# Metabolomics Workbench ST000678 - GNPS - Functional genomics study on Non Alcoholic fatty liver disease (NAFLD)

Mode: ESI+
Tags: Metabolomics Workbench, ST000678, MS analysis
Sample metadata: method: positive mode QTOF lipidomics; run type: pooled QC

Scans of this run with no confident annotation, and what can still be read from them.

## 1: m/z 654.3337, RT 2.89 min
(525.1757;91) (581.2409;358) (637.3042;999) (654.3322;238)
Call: Losses from the precursor: NH3 to 637.3042. Assigned ions: 637.3042 C33H51O8P2+, 581.2409 C29H43O8P2+. Tentatively CC(C)(C)c1ccc(OP2(=O)OCC3(CO2)COP(=O)(Oc2ccc(C(C)(C)C)cc2C(C)(C)C)OC3)c(C(C)(C)C)c1 (C33H50O8P2, [M+NH4]+).
Chance of each structure for C33H50O8P2 [M+NH4]+: 63% CC(C)(C)c1ccc(OP2(=O)OCC3(CO2)COP(=O)(Oc2ccc(C(C)(C)C)cc2C(C)(C)C)OC3)c(C(C)(C)C)c1; 37% not listed

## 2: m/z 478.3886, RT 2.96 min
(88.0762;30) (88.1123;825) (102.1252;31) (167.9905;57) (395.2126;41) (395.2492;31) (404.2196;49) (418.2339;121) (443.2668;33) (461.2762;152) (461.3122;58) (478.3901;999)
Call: Ion formula C29H52NO4+; adduct and structure open. This scan alone may not settle the call.

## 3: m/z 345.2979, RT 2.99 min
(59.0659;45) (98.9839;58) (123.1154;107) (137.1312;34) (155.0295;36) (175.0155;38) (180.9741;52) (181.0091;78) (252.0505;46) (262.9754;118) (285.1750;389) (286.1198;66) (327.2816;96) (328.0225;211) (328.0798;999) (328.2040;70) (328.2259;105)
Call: Ion formula probably C20H41O4+. This scan alone may not settle the call. Much of the strong signal is not assigned to this ion.
